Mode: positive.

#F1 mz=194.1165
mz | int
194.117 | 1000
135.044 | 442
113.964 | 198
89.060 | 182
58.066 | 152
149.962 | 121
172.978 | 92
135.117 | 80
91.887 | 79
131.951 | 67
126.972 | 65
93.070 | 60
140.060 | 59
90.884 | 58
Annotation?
Best ion formula, uncertain: C11H16NO2+. Observed at 6.8 min.

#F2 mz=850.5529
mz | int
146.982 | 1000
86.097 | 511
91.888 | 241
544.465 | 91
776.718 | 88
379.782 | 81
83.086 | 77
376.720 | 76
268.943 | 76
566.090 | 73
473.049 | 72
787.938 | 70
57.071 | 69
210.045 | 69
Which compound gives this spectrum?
No formula scored well. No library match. Observed at 6.9 min.

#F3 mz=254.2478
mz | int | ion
254.248 | 1000 | precursor
69.071 | 452 | C5H9+
212.237 | 365 | C14H30N+
83.086 | 338 | C6H11+
60.045 | 276 | C2H6NO+
57.071 | 266 | C4H9+
97.102 | 245 | C7H13+
111.117 | 192 | C8H15+
91.887 | 185 | 
55.055 | 163 | C4H7+
85.102 | 145 | C6H13+
87.045 | 129 | 
109.102 | 128 | C8H13+
213.241 | 119 | 
What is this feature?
C16H32NO+; most likely C16H31NO as [M+H]+. No structure assigned. Observed at 7.0 min.

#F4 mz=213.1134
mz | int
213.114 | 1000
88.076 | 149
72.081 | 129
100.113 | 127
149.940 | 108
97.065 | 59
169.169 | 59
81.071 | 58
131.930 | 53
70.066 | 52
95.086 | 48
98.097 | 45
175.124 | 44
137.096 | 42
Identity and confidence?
Best ion formula, uncertain: C12H13N4+. This ion alone may not settle the call. Observed at 7.0 min.

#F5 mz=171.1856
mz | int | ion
100.113 | 1000 | C6H14N+
109.102 | 573 | 
67.055 | 311 | C5H7+
128.144 | 136 | C8H18N+
155.107 | 108 | 
89.072 | 99 | 
72.081 | 76 | C4H10N+
119.086 | 64 | 
101.116 | 59 | 
72.045 | 56 | 
86.097 | 55 | C5H12N+
130.061 | 53 | 
171.186 | 51 | precursor
137.096 | 41 | 
Which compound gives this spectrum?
C10H23N2+; most likely C10H22N2 as [M+H]+. No structure assigned. Observed at 7.0 min.

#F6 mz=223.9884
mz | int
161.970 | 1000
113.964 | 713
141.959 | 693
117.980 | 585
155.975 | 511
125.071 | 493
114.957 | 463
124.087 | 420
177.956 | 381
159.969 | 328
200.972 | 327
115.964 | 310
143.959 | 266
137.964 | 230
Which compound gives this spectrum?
Likely inorganic or metal-containing ion. Observed at 6.8 min.

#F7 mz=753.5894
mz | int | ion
86.097 | 1000 | C5H12N+
146.982 | 913 | C2H5NaO4P+
57.071 | 259 | C4H9+
67.055 | 220 | C5H7+
71.086 | 213 | C5H11+
95.086 | 202 | C7H11+
361.274 | 167 | 
79.055 | 166 | C6H7+
81.071 | 157 | C6H9+
570.524 | 141 | C36H69NNaO2+
107.086 | 137 | C8H11+
69.071 | 135 | C5H9+
93.070 | 132 | C7H9+
121.102 | 106 | C9H13+
Which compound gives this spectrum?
Probably SM 36:1;O2, C41H83N2O6P, as [M+Na]+. A better scan would help confirm this. Observed at 6.9 min.

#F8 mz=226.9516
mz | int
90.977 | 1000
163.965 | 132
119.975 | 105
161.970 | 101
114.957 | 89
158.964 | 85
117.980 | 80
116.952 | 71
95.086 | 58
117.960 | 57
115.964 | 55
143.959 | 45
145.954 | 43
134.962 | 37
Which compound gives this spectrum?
Likely inorganic or metal-containing ion. Observed at 6.9 min.

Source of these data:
Acquired on: Q Exactive
Study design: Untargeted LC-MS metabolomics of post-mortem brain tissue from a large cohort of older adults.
Sample metadata: run type: blank
Study: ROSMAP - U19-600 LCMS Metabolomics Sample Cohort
